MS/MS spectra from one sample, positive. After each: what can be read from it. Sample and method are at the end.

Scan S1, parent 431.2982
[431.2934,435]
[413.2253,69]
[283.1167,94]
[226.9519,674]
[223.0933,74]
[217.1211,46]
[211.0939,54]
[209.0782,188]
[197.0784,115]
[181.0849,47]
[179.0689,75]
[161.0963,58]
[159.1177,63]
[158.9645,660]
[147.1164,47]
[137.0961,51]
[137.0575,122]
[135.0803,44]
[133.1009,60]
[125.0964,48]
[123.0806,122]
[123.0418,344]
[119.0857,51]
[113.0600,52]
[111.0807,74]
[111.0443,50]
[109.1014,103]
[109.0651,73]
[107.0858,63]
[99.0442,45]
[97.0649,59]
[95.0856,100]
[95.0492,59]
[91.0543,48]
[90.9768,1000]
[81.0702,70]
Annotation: Small ions: 137.0961 C9H13O+, 133.1009 C10H13+, 119.0857 C9H11+, 113.0600 C6H9O2+, 111.0807 C7H11O+, 111.0443 C6H7O2+, 109.1014 C8H13+, 109.0651 C7H9O+, 107.0858 C8H11+, 97.0649 C6H9O+, 95.0856 C7H11+, 95.0492 C6H7O+, 81.0702 C6H9+. No formula scored well. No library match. tR 10.1 min.

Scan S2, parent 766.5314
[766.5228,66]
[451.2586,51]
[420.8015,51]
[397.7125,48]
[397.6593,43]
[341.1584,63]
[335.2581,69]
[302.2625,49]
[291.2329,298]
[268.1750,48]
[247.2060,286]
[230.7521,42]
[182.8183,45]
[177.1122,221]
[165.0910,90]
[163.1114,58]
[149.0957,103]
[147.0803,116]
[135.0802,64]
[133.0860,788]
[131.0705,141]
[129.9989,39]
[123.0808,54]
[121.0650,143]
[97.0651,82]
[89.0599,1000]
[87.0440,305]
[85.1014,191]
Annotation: Tentatively CCCCCCCCCc1ccc(OCCOCCOCCOCCOCCOCCOCCOCCOCCOCCOCCOCCO)cc1 or a related isomer (C39H72O13, [M+NH4]+). Confidence 0.52. tR 10.6 min.
Annotated peaks: 85.1014: C6H13+; 87.0440: C4H7O2+; 89.0599: C4H9O2+; 97.0651: C6H9O+; 121.0650: C8H9O+; 131.0705: C6H11O3+; 133.0860: C6H13O3+; 135.0802: C9H11O+; 147.0803: C10H11O+; 149.0957: C10H13O+; 163.1114: C11H15O+; 165.0910: C10H13O2+; 177.1122: C8H17O4+; 247.2060: C17H27O+; 268.1750: C11H26NO6+; 291.2329: C19H31O2+; 335.2581: C21H35O3+; 766.5228: C39H76NO13+ precursor
Ranked candidates for C39H72O13 [M+NH4]+: CCCCCCCCCc1ccc(OCCOCCOCCOCCOCCOCCOCCOCCOCCOCCOCCOCCO)cc1 0.33; CCCCCCC(C)(C)c1ccc(OCCOCCOCCOCCOCCOCCOCCOCCOCCOCCOCCOCCO)cc1 0.04; not listed 0.63

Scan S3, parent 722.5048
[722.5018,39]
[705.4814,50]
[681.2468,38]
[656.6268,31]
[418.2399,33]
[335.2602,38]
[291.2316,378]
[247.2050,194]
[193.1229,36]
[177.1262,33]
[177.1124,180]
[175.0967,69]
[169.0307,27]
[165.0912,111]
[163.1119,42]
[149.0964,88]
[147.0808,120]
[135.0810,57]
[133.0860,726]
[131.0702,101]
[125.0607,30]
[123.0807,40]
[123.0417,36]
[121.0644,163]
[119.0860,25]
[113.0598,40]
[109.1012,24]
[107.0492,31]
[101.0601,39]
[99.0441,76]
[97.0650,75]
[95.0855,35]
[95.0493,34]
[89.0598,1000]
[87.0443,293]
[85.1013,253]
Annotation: Tentatively CCCCCCCCCc1ccc(OCCOCCOCCOCCOCCOCCOCCOCCOCCOCCOCCO)cc1 or a related isomer (C37H68O12, [M+NH4]+). Likely class: Phenol ethers. Confidence 0.52. tR 10.6 min.
Annotated peaks: 85.1013: C6H13+; 87.0443: C4H7O2+; 89.0598: C4H9O2+; 97.0650: C6H9O+; 99.0441: C5H7O2+; 121.0644: C8H9O+; 131.0702: C6H11O3+; 133.0860: C6H13O3+; 135.0810: C9H11O+; 147.0808: C10H11O+; 149.0964: C10H13O+; 163.1119: C11H15O+; 165.0912: C10H13O2+; 175.0967: C8H15O4+; 177.1124: C8H17O4+; 247.2050: C17H27O+; 291.2316: C19H31O2+; 722.5018: C37H72NO12+ precursor
Ranked candidates for C37H68O12 [M+NH4]+: CCCCCCCCCc1ccc(OCCOCCOCCOCCOCCOCCOCCOCCOCCOCCOCCO)cc1 0.37; CCCCCCC(C)(C)c1ccc(OCCOCCOCCOCCOCCOCCOCCOCCOCCOCCOCCO)cc1 0.11; CCC(C)CCC(CC)c1ccc(OCCOCCOCCOCCOCCOCCOCCOCCOCCOCCOCCO)cc1 0.06; not listed 0.46

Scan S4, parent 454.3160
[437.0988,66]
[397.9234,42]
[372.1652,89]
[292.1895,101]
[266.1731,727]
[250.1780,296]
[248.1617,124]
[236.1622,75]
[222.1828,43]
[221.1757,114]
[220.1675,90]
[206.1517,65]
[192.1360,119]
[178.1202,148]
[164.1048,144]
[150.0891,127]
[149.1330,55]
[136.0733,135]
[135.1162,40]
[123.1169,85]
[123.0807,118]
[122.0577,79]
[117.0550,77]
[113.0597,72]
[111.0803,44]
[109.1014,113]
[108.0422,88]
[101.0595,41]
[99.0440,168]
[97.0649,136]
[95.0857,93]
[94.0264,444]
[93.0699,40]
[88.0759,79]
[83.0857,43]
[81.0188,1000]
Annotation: Tentative composition C25H44NO6+. Another ion of the same compound would help confirm this. Confidence 0.82. tR 10.8 min.
Annotated peaks: 81.0188: CH5O4+; 83.0857: C6H11+; 88.0759: C4H10NO+; 93.0699: C7H9+; 95.0857: C7H11+; 97.0649: C6H9O+; 99.0440: C5H7O2+; 101.0595: C5H9O2+; 109.1014: C8H13+; 111.0803: C7H11O+; 113.0597: C6H9O2+; 117.0550: C5H9O3+; 123.1169: C9H15+; 149.1330: C11H17+; 221.1757: C11H25O4+

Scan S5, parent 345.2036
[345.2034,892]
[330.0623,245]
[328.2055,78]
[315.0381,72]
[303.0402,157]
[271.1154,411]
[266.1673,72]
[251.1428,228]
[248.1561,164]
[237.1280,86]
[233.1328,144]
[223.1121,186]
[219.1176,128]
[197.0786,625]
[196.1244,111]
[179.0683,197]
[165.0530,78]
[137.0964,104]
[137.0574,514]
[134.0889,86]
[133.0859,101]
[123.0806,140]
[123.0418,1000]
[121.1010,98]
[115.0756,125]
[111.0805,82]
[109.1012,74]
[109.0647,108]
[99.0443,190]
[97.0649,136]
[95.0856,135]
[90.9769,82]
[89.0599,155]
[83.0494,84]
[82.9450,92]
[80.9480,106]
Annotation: Tentative composition C19H30NaO4+. Another ion of the same compound would help confirm this. Confidence 0.83. tR 10.9 min.
Annotated peaks: 83.0494: C5H7O+; 95.0856: C7H11+; 97.0649: C6H9O+; 99.0443: C5H7O2+; 109.0647: C7H9O+; 109.1012: C8H13+; 111.0805: C7H11O+; 115.0756: C6H11O2+; 121.1010: C9H13+; 123.0418: C5H8NaO2+; 137.0574: C6H10NaO2+; 137.0964: C9H13O+; 165.0530: C7H10NaO3+; 179.0683: C8H12NaO3+; 197.0786: C8H14NaO4+; 345.2034: C19H30NaO4+ precursor

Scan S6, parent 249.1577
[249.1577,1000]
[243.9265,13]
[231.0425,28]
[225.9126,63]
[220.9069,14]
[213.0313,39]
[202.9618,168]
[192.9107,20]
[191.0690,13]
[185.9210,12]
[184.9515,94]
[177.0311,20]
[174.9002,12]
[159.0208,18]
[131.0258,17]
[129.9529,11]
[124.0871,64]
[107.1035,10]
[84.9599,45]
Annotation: Composition C12H22N2NaO2+; not identified further. Another ion of the same compound would help confirm this. tR 13.3 min.

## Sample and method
Source given for the study: environmental samples
Instrument: Q Exactive
Preparation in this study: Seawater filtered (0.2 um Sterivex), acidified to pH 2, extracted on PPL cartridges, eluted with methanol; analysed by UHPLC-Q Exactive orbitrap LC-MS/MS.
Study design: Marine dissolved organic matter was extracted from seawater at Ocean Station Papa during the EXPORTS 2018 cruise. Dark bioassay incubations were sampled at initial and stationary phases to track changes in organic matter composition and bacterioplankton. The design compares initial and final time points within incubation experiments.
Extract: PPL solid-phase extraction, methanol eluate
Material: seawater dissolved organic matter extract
Setting: dark incubation experiment
Study: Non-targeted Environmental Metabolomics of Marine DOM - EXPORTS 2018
